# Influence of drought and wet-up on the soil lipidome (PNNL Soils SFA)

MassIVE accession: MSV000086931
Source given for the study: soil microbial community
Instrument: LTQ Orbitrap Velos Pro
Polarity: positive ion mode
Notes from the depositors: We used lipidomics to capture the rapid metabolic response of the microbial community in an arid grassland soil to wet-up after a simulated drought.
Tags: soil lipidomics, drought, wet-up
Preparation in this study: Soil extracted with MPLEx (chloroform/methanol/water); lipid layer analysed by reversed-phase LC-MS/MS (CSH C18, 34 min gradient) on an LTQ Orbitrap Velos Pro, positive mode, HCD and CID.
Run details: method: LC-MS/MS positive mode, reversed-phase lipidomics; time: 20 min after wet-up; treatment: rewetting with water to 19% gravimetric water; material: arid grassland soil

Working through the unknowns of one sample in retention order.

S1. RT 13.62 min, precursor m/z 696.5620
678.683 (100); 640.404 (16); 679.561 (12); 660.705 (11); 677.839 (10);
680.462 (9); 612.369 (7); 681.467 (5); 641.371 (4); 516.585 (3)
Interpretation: Likely inorganic or metal-containing ion.

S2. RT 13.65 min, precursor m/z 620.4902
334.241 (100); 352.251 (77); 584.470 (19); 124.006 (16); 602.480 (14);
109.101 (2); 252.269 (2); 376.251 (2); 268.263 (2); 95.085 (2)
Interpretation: [M+H]+ of C34H69NO6S; a weak lead is Sulfobacin A, CC(C)CCCCCCCCCCCC(O)CC(=O)NC(CS(=O)(=O)O)C(O)CCCCCCCCCCCC(C)C or something close to it. Class: Fatty Acyls.
Annotated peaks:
m/z 602.480 C34H68NO5S+
m/z 584.470 C34H66NO4S+
m/z 352.251 C17H38NO4S+
m/z 334.241 C17H36NO3S+
m/z 124.006 C2H6NO3S+
Chance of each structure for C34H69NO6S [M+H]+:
Sulfobacin A, CC(C)CCCCCCCCCCCC(O)CC(=O)NC(CS(=O)(=O)O)C(O)CCCCCCCCCCCC(C)C, p=53%
CCCCCCCCCCCCCCCC(O)C(=O)NC(CS(=O)(=O)O)C(O)CCCCCCCCCCCCCC, p=9%
something else, p=38%

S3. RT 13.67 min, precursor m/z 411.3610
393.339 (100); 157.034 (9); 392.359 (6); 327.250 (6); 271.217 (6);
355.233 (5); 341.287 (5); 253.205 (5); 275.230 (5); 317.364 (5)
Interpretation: Ion formula probably C29H47O+. A better scan would help confirm this. Some main peaks are unassigned, so the spectrum may be mixed.

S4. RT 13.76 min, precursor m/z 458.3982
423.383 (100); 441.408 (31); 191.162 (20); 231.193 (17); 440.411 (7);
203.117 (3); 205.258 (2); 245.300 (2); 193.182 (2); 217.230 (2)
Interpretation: Ion formula probably C30H52NO2+. A better scan would help confirm this.

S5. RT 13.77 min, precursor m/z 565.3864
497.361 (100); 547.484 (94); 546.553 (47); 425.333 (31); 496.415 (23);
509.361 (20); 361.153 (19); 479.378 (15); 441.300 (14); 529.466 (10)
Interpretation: The ion is C36H53O5+. A better scan would help confirm this. Some main peaks are unassigned, so the spectrum may be mixed.

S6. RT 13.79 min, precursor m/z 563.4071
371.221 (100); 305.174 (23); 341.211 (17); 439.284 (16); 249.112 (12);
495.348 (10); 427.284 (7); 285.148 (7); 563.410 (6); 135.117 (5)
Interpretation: Formula candidates: C37H55O4+ (92% of fragment height). If C37H55O4+: peaks explained: 439.284 C28H39O4+, 427.284 C27H39O4+, 371.221 C23H31O4+, 341.211 C22H29O3+, 305.174 C18H25O4+, 285.148 C18H21O3+, 249.112 C14H17O4+, 135.117 C10H15+.

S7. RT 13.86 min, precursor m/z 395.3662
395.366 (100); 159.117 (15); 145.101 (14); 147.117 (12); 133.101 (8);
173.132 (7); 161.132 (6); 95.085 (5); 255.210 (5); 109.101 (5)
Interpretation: Ion formula probably C29H47+. Class: Steroids and steroid derivatives.
Annotated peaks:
m/z 395.366 precursor
m/z 255.210 C19H27+
m/z 173.132 C13H17+
m/z 161.132 C12H17+
m/z 159.117 C12H15+
m/z 147.117 C11H15+
m/z 145.101 C11H13+
m/z 133.101 C10H13+
m/z 109.101 C8H13+
m/z 95.085 C7H11+
Chance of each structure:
Ikshusterol, CCC(CCC(C)C1CCC2C3C(O)C=C4CC(O)CCC4(C)C3CCC12C)C(C)C as [M+H-2H2O]+, p=19%
Stigmast-4-ene-3,6-diol, CCC(CCC(C)C1CCC2C3CC(O)C4=CC(O)CCC4(C)C3CCC12C)C(C)C as [M+H-2H2O]+, p=4%
CCC(CCC(C)C1CCC2C3C=CC4=CC=CCC4(C)C3CCC12C)C(C)C as [M+H]+, p=4%
something else, p=73%

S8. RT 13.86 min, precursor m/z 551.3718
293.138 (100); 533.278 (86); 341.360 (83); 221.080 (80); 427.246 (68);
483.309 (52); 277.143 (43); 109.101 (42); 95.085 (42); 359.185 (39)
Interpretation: Ion formula probably C35H51O5+. Class: Prenol lipids.
Annotated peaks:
m/z 483.309 C30H43O5+
m/z 427.246 C26H35O5+
m/z 359.185 C21H27O5+
m/z 293.138 C16H21O5+
m/z 277.143 C16H21O4+
m/z 221.080 C12H13O4+
m/z 109.101 C8H13+
m/z 95.085 C7H11+
Chance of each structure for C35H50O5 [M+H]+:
CC(C)=CCCC1(C)C(CC=C(C)C)CC2(CC=C(C)C)C(=O)C1(C(=O)C(C)C)C(=O)C1=C2OC(C)(C)C2OC12 (in silico), p=6%
CC(C)=CCCC(C)=CCC12CC3C(C4OC4(C)C)C(CC=C(C)C)(C1=O)C(=O)C(C(=O)C(C)C)(C2=O)C3(C)C, p=4%
something else, p=90%

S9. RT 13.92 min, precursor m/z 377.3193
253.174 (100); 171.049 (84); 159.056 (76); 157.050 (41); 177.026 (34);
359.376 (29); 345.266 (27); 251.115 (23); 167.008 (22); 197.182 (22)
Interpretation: The ion is C28H41+. A better scan would help confirm this. Some main peaks are unassigned, so the spectrum may be mixed.

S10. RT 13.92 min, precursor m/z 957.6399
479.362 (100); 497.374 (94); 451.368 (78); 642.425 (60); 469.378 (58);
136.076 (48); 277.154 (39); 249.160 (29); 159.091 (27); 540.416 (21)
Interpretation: By mass alone: 159.091 C10H11N2+, 136.076 C8H10NO+.

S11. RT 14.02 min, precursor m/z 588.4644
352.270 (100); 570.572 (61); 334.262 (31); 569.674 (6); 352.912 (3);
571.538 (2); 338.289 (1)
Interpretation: The ion is C33H66NO5S+. A better scan would help confirm this. Some main peaks are unassigned, so the spectrum may be mixed.

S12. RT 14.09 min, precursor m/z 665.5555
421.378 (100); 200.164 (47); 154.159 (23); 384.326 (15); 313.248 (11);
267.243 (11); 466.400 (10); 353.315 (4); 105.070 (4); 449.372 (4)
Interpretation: By mass alone: 154.159 C10H20N+. Formula candidates: C38H73N4O5+ (90% of fragment height).

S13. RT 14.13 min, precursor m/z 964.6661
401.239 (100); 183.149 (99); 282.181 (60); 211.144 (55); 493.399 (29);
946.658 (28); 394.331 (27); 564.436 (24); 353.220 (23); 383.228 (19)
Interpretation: Likely Peptidolipin NA, CCCCCCCCCCCCCCCCCC1CC(=O)NC(C(C)O)C(=O)NC(C(C)C)C(=O)NC(C)C(=O)N2CCCC2C(=O)NC(C(C)CC)C(=O)NC(C)C(=O)NC(C(C)O)C(=O)O1 or a close isomer (C50H89N7O11, [M+H]+).
Annotated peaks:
m/z 946.658 C50H88N7O10+
m/z 394.331 C24H44NO3+
m/z 282.181 C14H24N3O3+
m/z 211.144 C11H19N2O2+
m/z 183.149 C10H19N2O+
Chance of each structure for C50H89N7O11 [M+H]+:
Peptidolipin NA, CCCCCCCCCCCCCCCCCC1CC(=O)NC(C(C)O)C(=O)NC(C(C)C)C(=O)NC(C)C(=O)N2CCCC2C(=O)NC(C(C)CC)C(=O)NC(C)C(=O)NC(C(C)O)C(=O)O1, p=75%
something else, p=25%

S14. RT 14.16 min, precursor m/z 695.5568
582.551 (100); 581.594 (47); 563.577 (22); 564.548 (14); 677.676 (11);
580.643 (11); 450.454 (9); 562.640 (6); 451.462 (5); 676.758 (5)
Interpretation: Likely inorganic or metal-containing ion.

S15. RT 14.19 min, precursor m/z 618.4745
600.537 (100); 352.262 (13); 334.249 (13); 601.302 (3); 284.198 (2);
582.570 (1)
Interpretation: The ion is C34H68NO6S+. A better scan would help confirm this. Some main peaks are unassigned, so the spectrum may be mixed.
